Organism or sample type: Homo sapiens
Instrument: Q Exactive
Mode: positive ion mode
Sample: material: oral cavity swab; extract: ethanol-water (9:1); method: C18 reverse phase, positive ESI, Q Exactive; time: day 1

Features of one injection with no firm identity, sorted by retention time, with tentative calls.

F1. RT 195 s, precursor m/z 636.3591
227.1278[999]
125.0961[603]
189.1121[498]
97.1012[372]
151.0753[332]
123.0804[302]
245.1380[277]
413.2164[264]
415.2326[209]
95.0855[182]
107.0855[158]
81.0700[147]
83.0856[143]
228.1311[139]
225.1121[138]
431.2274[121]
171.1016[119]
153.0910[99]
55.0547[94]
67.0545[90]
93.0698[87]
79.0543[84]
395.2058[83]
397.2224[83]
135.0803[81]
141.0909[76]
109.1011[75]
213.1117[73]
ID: Tentative composition C30H54NO13+.
Annotated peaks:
  55.0547 = C4H7+
  67.0545 = C5H7+
  79.0543 = C6H7+
  81.0700 = C6H9+
  83.0856 = C6H11+
  93.0698 = C7H9+
  95.0855 = C7H11+
  97.1012 = C7H13+
  107.0855 = C8H11+
  109.1011 = C8H13+
  141.0909 = C8H13O2+
  151.0753 = C9H11O2+
  153.0910 = C9H13O2+
  171.1016 = C9H15O3+
  189.1121 = C9H17O4+
  213.1117 = C11H17O4+
  225.1121 = C12H17O4+
  227.1278 = C12H19O4+
  245.1380 = C12H21O5+
  397.2224 = C21H33O7+
  413.2164 = C21H33O8+
  415.2326 = C21H35O8+
  431.2274 = C21H35O9+

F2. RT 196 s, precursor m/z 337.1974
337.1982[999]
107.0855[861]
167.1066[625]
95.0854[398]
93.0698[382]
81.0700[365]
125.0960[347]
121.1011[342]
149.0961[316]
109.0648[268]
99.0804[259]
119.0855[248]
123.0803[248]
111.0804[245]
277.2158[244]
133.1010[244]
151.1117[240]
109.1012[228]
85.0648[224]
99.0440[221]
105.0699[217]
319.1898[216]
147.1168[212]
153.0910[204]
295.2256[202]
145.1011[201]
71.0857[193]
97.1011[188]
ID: Tentative composition C17H30NaO5+. Another ion of the same compound would help confirm this. (p = 0.78).
Annotated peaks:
  71.0857 = C5H11+
  81.0700 = C6H9+
  85.0648 = C5H9O+
  93.0698 = C7H9+
  95.0854 = C7H11+
  97.1011 = C7H13+
  99.0440 = C5H7O2+
  99.0804 = C6H11O+
  105.0699 = C8H9+
  107.0855 = C8H11+
  109.0648 = C7H9O+
  109.1012 = C8H13+
  111.0804 = C7H11O+
  119.0855 = C9H11+
  145.1011 = C11H13+
  147.1168 = C11H15+
  151.1117 = C10H15O+
  153.0910 = C9H13O2+
  167.1066 = C10H15O2+
  319.1898 = C17H28NaO4+ loss of H2O
  337.1982 = C17H30NaO5+ (precursor)

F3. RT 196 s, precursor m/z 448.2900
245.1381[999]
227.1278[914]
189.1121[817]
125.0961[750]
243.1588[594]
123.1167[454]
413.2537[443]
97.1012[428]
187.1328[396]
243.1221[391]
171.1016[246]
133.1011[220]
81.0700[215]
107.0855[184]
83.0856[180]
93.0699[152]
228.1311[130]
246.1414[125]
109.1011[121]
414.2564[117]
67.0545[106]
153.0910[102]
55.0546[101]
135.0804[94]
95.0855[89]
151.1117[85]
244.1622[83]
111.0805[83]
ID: Tentative composition C22H42NO8+.
Annotated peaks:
  55.0546 = C4H7+
  67.0545 = C5H7+
  81.0700 = C6H9+
  83.0856 = C6H11+
  93.0699 = C7H9+
  95.0855 = C7H11+
  97.1012 = C7H13+
  107.0855 = C8H11+
  109.1011 = C8H13+
  111.0805 = C7H11O+
  123.1167 = C9H15+
  151.1117 = C10H15O+
  153.0910 = C9H13O2+
  171.1016 = C9H15O3+
  187.1328 = C10H19O3+
  189.1121 = C9H17O4+
  227.1278 = C12H19O4+
  243.1221 = C12H19O5+
  243.1588 = C13H23O4+
  245.1381 = C12H21O5+
  413.2537 = C22H37O7+ loss of H2O + NH3

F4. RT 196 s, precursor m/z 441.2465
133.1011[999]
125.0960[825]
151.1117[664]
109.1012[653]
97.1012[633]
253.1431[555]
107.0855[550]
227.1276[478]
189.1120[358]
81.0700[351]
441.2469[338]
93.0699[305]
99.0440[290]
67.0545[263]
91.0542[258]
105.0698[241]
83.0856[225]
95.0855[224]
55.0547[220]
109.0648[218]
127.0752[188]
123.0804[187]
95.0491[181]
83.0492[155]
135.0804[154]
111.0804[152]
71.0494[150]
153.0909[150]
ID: Tentative composition C23H37O8+. (p = 0.56).
Annotated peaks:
  55.0547 = C4H7+
  67.0545 = C5H7+
  71.0494 = C4H7O+
  81.0700 = C6H9+
  83.0492 = C5H7O+
  83.0856 = C6H11+
  91.0542 = C7H7+
  93.0699 = C7H9+
  95.0491 = C6H7O+
  95.0855 = C7H11+
  97.1012 = C7H13+
  99.0440 = C5H7O2+
  105.0698 = C8H9+
  107.0855 = C8H11+
  109.0648 = C7H9O+
  109.1012 = C8H13+
  111.0804 = C7H11O+
  127.0752 = C7H11O2+
  151.1117 = C10H15O+
  153.0909 = C9H13O2+
  189.1120 = C9H17O4+
  227.1276 = C12H19O4+
  253.1431 = C14H21O4+
  441.2469 = C23H37O8+ (precursor)

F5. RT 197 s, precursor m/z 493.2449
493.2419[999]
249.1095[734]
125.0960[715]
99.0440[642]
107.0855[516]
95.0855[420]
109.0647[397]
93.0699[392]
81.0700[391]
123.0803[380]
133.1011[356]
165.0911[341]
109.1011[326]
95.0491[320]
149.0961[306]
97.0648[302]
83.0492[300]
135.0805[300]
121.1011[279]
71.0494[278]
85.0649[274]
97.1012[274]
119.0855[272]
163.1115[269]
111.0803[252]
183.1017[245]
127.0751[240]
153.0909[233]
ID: Low-mass fragments fit 119.0855 C9H11+, 109.1011 C8H13+, 107.0855 C8H11+, 97.1012 C7H13+, 95.0855 C7H11+, 93.0699 C7H9+, 81.0700 C6H9+, 71.0494 C4H7O+.

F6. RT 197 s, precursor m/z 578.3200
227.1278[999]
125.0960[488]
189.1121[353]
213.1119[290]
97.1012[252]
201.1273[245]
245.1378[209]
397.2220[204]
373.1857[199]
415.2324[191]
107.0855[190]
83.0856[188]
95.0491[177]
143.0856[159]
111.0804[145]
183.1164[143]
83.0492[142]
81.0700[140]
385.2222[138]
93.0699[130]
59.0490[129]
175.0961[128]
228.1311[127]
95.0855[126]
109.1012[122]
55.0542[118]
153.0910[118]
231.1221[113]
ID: Tentative composition C27H48NO12+.
Annotated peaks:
  55.0542 = C4H7+
  59.0490 = C3H7O+
  81.0700 = C6H9+
  83.0492 = C5H7O+
  83.0856 = C6H11+
  93.0699 = C7H9+
  95.0491 = C6H7O+
  95.0855 = C7H11+
  97.1012 = C7H13+
  107.0855 = C8H11+
  109.1012 = C8H13+
  111.0804 = C7H11O+
  143.0856 = C11H11+
  153.0910 = C9H13O2+
  175.0961 = C8H15O4+
  183.1164 = C14H15+
  189.1121 = C9H17O4+
  201.1273 = C14H17O+
  213.1119 = C11H17O4+
  227.1278 = C12H19O4+
  231.1221 = C11H19O5+
  245.1378 = C12H21O5+
  373.1857 = C18H29O8+
  385.2222 = C20H33O7+
  397.2220 = C21H33O7+
  415.2324 = C21H35O8+

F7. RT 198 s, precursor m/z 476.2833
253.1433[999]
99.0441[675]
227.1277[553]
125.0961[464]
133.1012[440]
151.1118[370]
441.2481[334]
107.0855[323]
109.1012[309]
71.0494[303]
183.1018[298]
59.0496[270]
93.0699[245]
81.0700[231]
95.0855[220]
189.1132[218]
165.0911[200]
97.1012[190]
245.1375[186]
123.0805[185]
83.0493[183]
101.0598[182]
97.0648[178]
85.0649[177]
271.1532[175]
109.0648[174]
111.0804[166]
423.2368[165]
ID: Likely formula C23H38O9 ([M+NH4]+, ion C23H42NO9+). (p = 0.76).
Annotated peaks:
  59.0496 = C3H7O+
  71.0494 = C4H7O+
  81.0700 = C6H9+
  83.0493 = C5H7O+
  85.0649 = C5H9O+
  93.0699 = C7H9+
  95.0855 = C7H11+
  97.0648 = C6H9O+
  97.1012 = C7H13+
  99.0441 = C5H7O2+
  101.0598 = C5H9O2+
  107.0855 = C8H11+
  109.0648 = C7H9O+
  109.1012 = C8H13+
  111.0804 = C7H11O+
  151.1118 = C10H15O+
  165.0911 = C10H13O2+
  183.1018 = C10H15O3+
  189.1132 = C9H17O4+
  227.1277 = C12H19O4+
  245.1375 = C12H21O5+
  253.1433 = C14H21O4+
  271.1532 = C14H23O5+
  423.2368 = C23H35O7+ loss of 2 H2O + NH3
  441.2481 = C23H37O8+ loss of H2O + NH3

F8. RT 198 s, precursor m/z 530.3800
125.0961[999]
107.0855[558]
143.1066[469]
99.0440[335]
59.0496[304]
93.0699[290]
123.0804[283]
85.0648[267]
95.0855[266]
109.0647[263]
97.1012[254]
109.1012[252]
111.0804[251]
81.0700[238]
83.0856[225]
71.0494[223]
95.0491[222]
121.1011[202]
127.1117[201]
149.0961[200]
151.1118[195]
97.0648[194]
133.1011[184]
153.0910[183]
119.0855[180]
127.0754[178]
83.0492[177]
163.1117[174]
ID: Candidate ion formulas, none certain: C27H52N3O7+ (score 0.15, explains 100%). Low-mass fragments fit 119.0855 C9H11+, 109.1012 C8H13+, 107.0855 C8H11+, 97.1012 C7H13+, 95.0855 C7H11+, 93.0699 C7H9+, 83.0856 C6H11+, 81.0700 C6H9+, 71.0494 C4H7O+, 59.0496 C3H7O+.

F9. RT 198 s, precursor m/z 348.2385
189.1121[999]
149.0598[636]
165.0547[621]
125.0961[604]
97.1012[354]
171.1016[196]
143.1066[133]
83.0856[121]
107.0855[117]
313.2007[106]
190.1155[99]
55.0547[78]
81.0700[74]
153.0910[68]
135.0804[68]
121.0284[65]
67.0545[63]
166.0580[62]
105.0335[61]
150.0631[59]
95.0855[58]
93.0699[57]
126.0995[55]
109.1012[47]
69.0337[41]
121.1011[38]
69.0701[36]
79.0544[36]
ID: Likely formula C17H30O6 ([M+NH4]+, ion C17H34NO6+). (p = 0.87).
Annotated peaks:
  55.0547 = C4H7+
  67.0545 = C5H7+
  69.0337 = C4H5O+
  81.0700 = C6H9+
  83.0856 = C6H11+
  93.0699 = C7H9+
  95.0855 = C7H11+
  97.1012 = C7H13+
  105.0335 = C7H5O+
  107.0855 = C8H11+
  109.1012 = C8H13+
  121.0284 = C7H5O2+
  143.1066 = C8H15O2+
  149.0598 = C9H9O2+
  153.0910 = C9H13O2+
  165.0547 = C9H9O3+
  171.1016 = C9H15O3+
  189.1121 = C9H17O4+
  313.2007 = C17H29O5+ loss of H2O + NH3

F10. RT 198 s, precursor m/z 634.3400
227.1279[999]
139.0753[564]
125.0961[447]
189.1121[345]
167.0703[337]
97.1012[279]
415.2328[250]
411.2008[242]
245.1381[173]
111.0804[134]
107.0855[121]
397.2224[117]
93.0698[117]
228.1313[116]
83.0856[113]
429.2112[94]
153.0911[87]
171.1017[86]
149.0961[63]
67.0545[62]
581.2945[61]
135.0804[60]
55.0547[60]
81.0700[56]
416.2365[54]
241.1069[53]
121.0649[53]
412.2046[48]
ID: Tentative composition C30H52NO13+. (p = 0.69).
Annotated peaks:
  55.0547 = C4H7+
  67.0545 = C5H7+
  81.0700 = C6H9+
  83.0856 = C6H11+
  93.0698 = C7H9+
  97.1012 = C7H13+
  107.0855 = C8H11+
  111.0804 = C7H11O+
  121.0649 = C8H9O+
  139.0753 = C8H11O2+
  153.0911 = C9H13O2+
  167.0703 = C9H11O3+
  171.1017 = C9H15O3+
  189.1121 = C9H17O4+
  227.1279 = C12H19O4+
  241.1069 = C12H17O5+
  245.1381 = C12H21O5+
  397.2224 = C21H33O7+
  411.2008 = C21H31O8+
  415.2328 = C21H35O8+
  429.2112 = C21H33O9+
  581.2945 = C30H45O11+ loss of 2 H2O + NH3

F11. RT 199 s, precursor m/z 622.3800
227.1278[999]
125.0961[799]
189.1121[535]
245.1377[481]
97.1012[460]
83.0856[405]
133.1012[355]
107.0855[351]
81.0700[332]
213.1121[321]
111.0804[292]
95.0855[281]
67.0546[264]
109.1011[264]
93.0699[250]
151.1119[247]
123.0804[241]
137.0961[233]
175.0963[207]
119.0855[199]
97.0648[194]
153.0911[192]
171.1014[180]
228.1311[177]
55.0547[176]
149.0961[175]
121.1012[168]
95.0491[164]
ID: Tentative composition C30H56NO12+. A better scan would help confirm this. (p = 0.70).
Annotated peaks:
  55.0547 = C4H7+
  67.0546 = C5H7+
  81.0700 = C6H9+
  83.0856 = C6H11+
  93.0699 = C7H9+
  95.0491 = C6H7O+
  95.0855 = C7H11+
  97.0648 = C6H9O+
  97.1012 = C7H13+
  107.0855 = C8H11+
  109.1011 = C8H13+
  111.0804 = C7H11O+
  119.0855 = C9H11+
  137.0961 = C9H13O+
  151.1119 = C10H15O+
  153.0911 = C9H13O2+
  171.1014 = C9H15O3+
  175.0963 = C8H15O4+
  189.1121 = C9H17O4+
  213.1121 = C11H17O4+
  227.1278 = C12H19O4+
  245.1377 = C12H21O5+

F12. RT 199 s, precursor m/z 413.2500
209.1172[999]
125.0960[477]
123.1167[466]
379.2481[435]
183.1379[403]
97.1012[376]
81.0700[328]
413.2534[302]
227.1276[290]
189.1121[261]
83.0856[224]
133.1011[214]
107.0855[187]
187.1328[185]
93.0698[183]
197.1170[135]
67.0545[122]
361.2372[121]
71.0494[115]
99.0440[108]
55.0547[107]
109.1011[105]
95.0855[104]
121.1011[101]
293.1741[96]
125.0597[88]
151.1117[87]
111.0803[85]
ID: Candidate ion formulas, none certain: C20H38NaO7+ (score 0.10, explains 90%). Low-mass fragments fit 123.1167 C9H15+, 109.1011 C8H13+, 107.0855 C8H11+, 97.1012 C7H13+, 95.0855 C7H11+, 93.0698 C7H9+, 83.0856 C6H11+, 81.0700 C6H9+, 71.0494 C4H7O+, 67.0545 C5H7+, 55.0547 C4H7+.

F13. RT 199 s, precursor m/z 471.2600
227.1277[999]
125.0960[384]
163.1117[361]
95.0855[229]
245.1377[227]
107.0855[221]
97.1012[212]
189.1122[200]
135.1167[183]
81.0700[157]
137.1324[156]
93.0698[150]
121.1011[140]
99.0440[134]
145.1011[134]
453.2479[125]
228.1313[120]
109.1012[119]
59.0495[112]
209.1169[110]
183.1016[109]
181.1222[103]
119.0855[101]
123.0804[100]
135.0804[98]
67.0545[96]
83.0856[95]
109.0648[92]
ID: Likely formula C24H38O9 ([M+H]+, ion C24H39O9+). (p = 0.83).
Annotated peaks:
  59.0495 = C3H7O+
  67.0545 = C5H7+
  81.0700 = C6H9+
  83.0856 = C6H11+
  93.0698 = C7H9+
  95.0855 = C7H11+
  97.1012 = C7H13+
  99.0440 = C5H7O2+
  107.0855 = C8H11+
  109.0648 = C7H9O+
  109.1012 = C8H13+
  119.0855 = C9H11+
  135.1167 = C10H15+
  137.1324 = C10H17+
  145.1011 = C11H13+
  163.1117 = C11H15O+
  181.1222 = C11H17O2+
  183.1016 = C10H15O3+
  189.1122 = C9H17O4+
  209.1169 = C12H17O3+
  227.1277 = C12H19O4+
  245.1377 = C12H21O5+
  453.2479 = C24H37O8+ loss of H2O

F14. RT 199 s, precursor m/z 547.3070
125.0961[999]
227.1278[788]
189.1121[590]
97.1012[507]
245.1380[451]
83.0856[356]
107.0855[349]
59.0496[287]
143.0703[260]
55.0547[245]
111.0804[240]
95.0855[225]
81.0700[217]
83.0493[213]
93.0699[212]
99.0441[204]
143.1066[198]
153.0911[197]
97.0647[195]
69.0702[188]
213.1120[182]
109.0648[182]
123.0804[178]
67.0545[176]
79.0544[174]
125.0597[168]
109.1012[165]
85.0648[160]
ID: Likely formula C27H46O11 ([M+H]+, ion C27H47O11+). A better scan would help confirm this. (p = 0.73).
Annotated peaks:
  55.0547 = C4H7+
  59.0496 = C3H7O+
  67.0545 = C5H7+
  69.0702 = C5H9+
  79.0544 = C6H7+
  81.0700 = C6H9+
  83.0493 = C5H7O+
  83.0856 = C6H11+
  85.0648 = C5H9O+
  93.0699 = C7H9+
  95.0855 = C7H11+
  97.0647 = C6H9O+
  97.1012 = C7H13+
  99.0441 = C5H7O2+
  107.0855 = C8H11+
  109.0648 = C7H9O+
  109.1012 = C8H13+
  111.0804 = C7H11O+
  125.0597 = C7H9O2+
  143.0703 = C7H11O3+
  143.1066 = C8H15O2+
  153.0911 = C9H13O2+
  189.1121 = C9H17O4+
  213.1120 = C11H17O4+
  227.1278 = C12H19O4+
  245.1380 = C12H21O5+

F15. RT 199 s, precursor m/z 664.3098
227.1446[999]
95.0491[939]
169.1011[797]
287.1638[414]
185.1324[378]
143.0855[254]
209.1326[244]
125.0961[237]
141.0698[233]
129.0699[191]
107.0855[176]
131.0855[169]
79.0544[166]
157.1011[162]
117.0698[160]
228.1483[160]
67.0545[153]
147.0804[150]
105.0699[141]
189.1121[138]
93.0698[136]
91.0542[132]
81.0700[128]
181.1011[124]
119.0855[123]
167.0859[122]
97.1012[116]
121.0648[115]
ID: Tentative composition C37H46NO10+. A better scan would help confirm this. (p = 0.68).
Annotated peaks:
  67.0545 = C5H7+
  79.0544 = C6H7+
  81.0700 = C6H9+
  91.0542 = C7H7+
  93.0698 = C7H9+
  95.0491 = C6H7O+
  97.1012 = C7H13+
  105.0699 = C8H9+
  107.0855 = C8H11+
  117.0698 = C9H9+
  119.0855 = C9H11+
  121.0648 = C8H9O+
  129.0699 = C10H9+
  131.0855 = C10H11+
  141.0698 = C11H9+
  143.0855 = C11H11+
  147.0804 = C10H11O+
  157.1011 = C12H13+
  167.0859 = C13H11+
  169.1011 = C13H13+
  181.1011 = C14H13+
  185.1324 = C14H17+
  189.1121 = C9H17O4+
  209.1326 = C16H17+
  287.1638 = C18H23O3+

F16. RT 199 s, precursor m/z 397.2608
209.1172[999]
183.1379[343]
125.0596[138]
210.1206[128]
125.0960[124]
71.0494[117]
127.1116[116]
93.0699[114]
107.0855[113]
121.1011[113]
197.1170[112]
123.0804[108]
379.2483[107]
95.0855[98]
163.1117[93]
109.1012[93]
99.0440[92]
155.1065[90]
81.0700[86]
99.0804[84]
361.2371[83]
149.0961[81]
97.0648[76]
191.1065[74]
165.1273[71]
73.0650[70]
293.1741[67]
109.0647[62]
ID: Likely formula C22H36O6 ([M+H]+, ion C22H37O6+). (p = 0.76).
Annotated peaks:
  71.0494 = C4H7O+
  73.0650 = C4H9O+
  81.0700 = C6H9+
  93.0699 = C7H9+
  95.0855 = C7H11+
  97.0648 = C6H9O+
  99.0440 = C5H7O2+
  99.0804 = C6H11O+
  107.0855 = C8H11+
  109.0647 = C7H9O+
  109.1012 = C8H13+
  125.0596 = C7H9O2+
  127.1116 = C8H15O+
  155.1065 = C9H15O2+
  163.1117 = C11H15O+
  165.1273 = C11H17O+
  183.1379 = C11H19O2+
  191.1065 = C12H15O2+
  197.1170 = C11H17O3+
  209.1172 = C12H17O3+
  293.1741 = C17H25O4+
  361.2371 = C22H33O4+ loss of 2 H2O
  379.2483 = C22H35O5+ loss of H2O

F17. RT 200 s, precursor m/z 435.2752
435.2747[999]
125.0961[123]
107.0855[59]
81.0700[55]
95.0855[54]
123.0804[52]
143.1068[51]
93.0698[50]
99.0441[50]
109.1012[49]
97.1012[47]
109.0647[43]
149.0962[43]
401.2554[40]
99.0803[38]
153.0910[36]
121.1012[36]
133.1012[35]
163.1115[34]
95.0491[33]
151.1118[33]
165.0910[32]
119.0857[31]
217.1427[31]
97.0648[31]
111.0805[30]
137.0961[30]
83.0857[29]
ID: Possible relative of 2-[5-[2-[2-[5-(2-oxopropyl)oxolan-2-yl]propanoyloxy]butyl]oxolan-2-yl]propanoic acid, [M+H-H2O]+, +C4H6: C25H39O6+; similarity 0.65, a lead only. Candidate ion formulas, none certain: C25H39O6+ (score 0.63, explains 95%); C26H35N4O2+ (score 0.32, explains 95%). If C25H39O6+: peaks explained: 217.1427 C11H21O4+, 165.0910 C10H13O2+, 163.1115 C11H15O+, 153.0910 C9H13O2+, 151.1118 C10H15O+, 143.1068 C8H15O2+, 137.0961 C9H13O+, 119.0857 C9H11+, 111.0805 C7H11O+, 109.1012 C8H13+, 109.0647 C7H9O+, 107.0855 C8H11+, 99.0803 C6H11O+, 99.0441 C5H7O2+, 97.1012 C7H13+, 97.0648 C6H9O+, 95.0855 C7H11+, 95.0491 C6H7O+, 93.0698 C7H9+, 83.0857 C6H11+, 81.0700 C6H9+.

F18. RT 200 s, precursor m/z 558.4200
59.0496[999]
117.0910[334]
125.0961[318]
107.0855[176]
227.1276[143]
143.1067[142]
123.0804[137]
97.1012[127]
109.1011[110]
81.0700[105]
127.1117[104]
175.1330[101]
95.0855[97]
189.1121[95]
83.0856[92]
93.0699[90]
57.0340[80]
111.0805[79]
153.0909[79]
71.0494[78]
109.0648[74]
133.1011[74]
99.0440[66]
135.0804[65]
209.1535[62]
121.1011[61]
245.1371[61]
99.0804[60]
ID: [M+NH4]+ of C27H56O10, probably PPG (9), CC(O)COC(C)COC(C)COC(C)COC(C)COC(C)COC(C)COC(C)COC(C)CO. (p = 0.88).
Possible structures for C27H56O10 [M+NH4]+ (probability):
  PPG (9), CC(O)COC(C)COC(C)COC(C)COC(C)COC(C)COC(C)COC(C)COC(C)CO: 88%
  something else: 12%
Annotated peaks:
  57.0340 = C3H5O+
  59.0496 = C3H7O+
  71.0494 = C4H7O+
  81.0700 = C6H9+
  83.0856 = C6H11+
  93.0699 = C7H9+
  95.0855 = C7H11+
  97.1012 = C7H13+
  99.0440 = C5H7O2+
  99.0804 = C6H11O+
  107.0855 = C8H11+
  109.0648 = C7H9O+
  109.1011 = C8H13+
  111.0805 = C7H11O+
  117.0910 = C6H13O2+
  127.1117 = C8H15O+
  143.1067 = C8H15O2+
  153.0909 = C9H13O2+
  175.1330 = C9H19O3+
  189.1121 = C9H17O4+
  209.1535 = C13H21O2+
  227.1276 = C12H19O4+
  245.1371 = C12H21O5+

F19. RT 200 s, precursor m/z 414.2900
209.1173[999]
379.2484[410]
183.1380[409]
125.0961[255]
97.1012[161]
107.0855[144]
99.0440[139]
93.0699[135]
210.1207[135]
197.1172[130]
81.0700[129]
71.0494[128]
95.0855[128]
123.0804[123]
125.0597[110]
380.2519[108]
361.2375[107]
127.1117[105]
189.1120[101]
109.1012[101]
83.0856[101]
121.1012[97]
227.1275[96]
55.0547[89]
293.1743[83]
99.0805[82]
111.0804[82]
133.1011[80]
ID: Low-mass fragments fit 109.1012 C8H13+, 107.0855 C8H11+, 97.1012 C7H13+, 95.0855 C7H11+, 93.0699 C7H9+, 83.0856 C6H11+, 81.0700 C6H9+, 71.0494 C4H7O+, 55.0547 C4H7+.
